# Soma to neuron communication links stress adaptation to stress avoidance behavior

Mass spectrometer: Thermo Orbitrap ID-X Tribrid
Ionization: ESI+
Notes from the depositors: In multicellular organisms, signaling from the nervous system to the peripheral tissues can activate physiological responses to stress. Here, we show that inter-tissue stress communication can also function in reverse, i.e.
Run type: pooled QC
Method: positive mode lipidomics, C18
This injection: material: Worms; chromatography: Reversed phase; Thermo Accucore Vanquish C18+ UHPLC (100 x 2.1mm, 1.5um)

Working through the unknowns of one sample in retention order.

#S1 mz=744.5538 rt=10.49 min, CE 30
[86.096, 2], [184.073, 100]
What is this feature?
Ion C41H79NO8P+, likely [M+H]+ of C41H78NO8P; structure open.
Peak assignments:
- m/z 184.073 C5H15NO4P+

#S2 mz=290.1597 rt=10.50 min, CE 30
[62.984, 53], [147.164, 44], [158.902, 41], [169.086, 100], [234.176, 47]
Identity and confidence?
Tentative composition C13H24NO6+. This scan alone may not settle the call. Much of the strong signal is not assigned to this ion.

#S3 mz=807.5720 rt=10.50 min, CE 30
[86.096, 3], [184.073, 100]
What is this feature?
Probably PC 38:6, C46H80NO8P, as [M+H]+. What was isolated is the M+1 isotope of that ion.

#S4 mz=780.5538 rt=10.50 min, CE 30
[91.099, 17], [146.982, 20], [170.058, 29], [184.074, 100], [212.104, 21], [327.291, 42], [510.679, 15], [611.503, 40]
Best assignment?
Ion C44H79NO8P+, likely [M+H]+ of C44H78NO8P; structure open.
Peak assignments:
- m/z 611.503 C40H67O4+
- m/z 327.291 C23H37N+•
- m/z 212.104 C7H19NO4P+
- m/z 184.074 C5H15NO4P+
- m/z 170.058 C4H13NO4P+
Candidates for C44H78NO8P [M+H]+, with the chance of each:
- CCC=CCC=CCC=CCC=CCC=CCCCC(=O)OC(COC(=O)CCCCCCCCCCCCCCCC)COP(=O)(O)OCCN(C)C (in silico) 11%
- CCC=CCC=CCC=CCC=CCC=CCCCC(=O)OCC(COP(=O)(O)OCCN(C)C)OC(=O)CCCCCCCCCCCCCCCC (in silico) 6%
- PE-NMe2(22:5(4Z,7Z,10Z,13Z,16Z)/15:0), CCCCCC=CCC=CCC=CCC=CCC=CCCC(=O)OCC(COP(=O)(O)OCCN(C)C)OC(=O)CCCCCCCCCCCCCC 6%
- other 77%

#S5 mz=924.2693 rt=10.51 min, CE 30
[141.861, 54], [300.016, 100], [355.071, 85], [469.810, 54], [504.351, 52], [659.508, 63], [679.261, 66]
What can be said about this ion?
Reads as siloxane background ion. This scan alone may not settle the call.

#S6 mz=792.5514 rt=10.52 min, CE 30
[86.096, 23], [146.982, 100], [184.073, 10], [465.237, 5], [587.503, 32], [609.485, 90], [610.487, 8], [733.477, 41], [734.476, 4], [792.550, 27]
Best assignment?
Tentative composition C43H80NNaO8P+.
Peak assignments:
- m/z 792.550 C43H80NNaO8P+ precursor
- m/z 733.477 C40H71NaO8P+
- m/z 587.503 C38H67O4+
- m/z 465.237 C23H39NaO6P+
- m/z 146.982 C2H5NaO4P+
- m/z 86.096 C5H12N+

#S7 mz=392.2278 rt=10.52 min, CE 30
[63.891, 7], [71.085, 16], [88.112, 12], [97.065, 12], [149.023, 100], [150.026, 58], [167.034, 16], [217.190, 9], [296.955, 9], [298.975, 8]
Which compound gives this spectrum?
[M+NH4]+ of C18H30O8; a weak lead is CCC=CCC1C(CC(=O)O)CCC1OC1OC(CO)C(O)C(O)C1O or something close to it. The call may need more than this one scan. The spectrum may be mixed.
Peak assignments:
- m/z 167.034 C8H7O4+
- m/z 149.023 C8H5O3+
- m/z 97.065 C6H9O+
- m/z 71.085 C5H11+
Candidates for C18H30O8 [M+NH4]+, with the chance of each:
- CCC=CCC1C(CC(=O)O)CCC1OC1OC(CO)C(O)C(O)C1O 27%
- CCC=CCC1CCC(OC2OC(CO)C(O)C(O)C2O)C1CC(=O)O 4%
- other 69%

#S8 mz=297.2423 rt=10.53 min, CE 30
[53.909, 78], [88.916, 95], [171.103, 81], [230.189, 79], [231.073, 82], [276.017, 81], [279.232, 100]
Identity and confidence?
Ion C18H33O3+, likely [M+H]+ of C18H32O3; structure open. Much of the strong signal is not assigned to this ion. The spectrum may be mixed.

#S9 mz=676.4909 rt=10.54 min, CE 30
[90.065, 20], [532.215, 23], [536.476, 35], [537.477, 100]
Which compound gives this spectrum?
Tentative composition C36H71NO8P+. This scan alone may not settle the call.

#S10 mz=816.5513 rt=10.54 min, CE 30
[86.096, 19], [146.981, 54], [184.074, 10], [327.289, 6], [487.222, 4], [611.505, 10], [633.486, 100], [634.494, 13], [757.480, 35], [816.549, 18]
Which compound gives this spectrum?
Ion C45H80NNaO8P+, likely [M+Na]+ of C45H80NO8P; structure open.
Peak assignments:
- m/z 816.549 C45H80NNaO8P+ precursor
- m/z 633.486 C42H65O4+
- m/z 611.505 C43H65NO+•
- m/z 487.222 C25H37NaO6P+
- m/z 327.289 C20H39O3+
- m/z 146.981 C2H5NaO4P+
- m/z 86.096 C5H12N+

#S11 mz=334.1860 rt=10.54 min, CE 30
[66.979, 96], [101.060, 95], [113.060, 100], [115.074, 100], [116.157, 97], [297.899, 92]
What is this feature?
Tentative composition C15H28NO7+. This scan alone may not settle the call.
Peak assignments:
- m/z 115.074 C6H11O2+
- m/z 113.060 C6H9O2+
- m/z 101.060 C5H9O2+

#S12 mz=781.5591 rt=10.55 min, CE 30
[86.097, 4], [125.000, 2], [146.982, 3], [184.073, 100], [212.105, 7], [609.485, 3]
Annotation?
Tentatively the lipid PC 36:5 (C44H78NO8P, [M+H]+). What was isolated is the M+1 isotope of that ion.

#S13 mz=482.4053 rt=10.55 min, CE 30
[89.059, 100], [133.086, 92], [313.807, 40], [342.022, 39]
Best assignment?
Ion C25H56NO7+, likely [M+NH4]+ of C25H52O7; structure open. This scan alone may not settle the call.
Candidates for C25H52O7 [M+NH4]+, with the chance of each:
- CCCCCCCCCCCCCOCCOCCOCCOCCOCCOCCO 34%
- other 66%

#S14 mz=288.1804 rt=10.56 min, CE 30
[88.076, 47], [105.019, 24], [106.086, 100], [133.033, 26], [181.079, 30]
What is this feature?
Tentative composition C14H26NO5+. The spectrum may be mixed.
Peak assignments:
- m/z 106.086 C4H12NO2+
- m/z 105.019 C3H5O4+
- m/z 88.076 C4H10NO+

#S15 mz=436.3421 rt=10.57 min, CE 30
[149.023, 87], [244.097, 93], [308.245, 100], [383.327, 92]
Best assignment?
The ion is C26H46NO4+. This scan alone may not settle the call. Much of the strong signal is not assigned to this ion. The spectrum may be mixed.
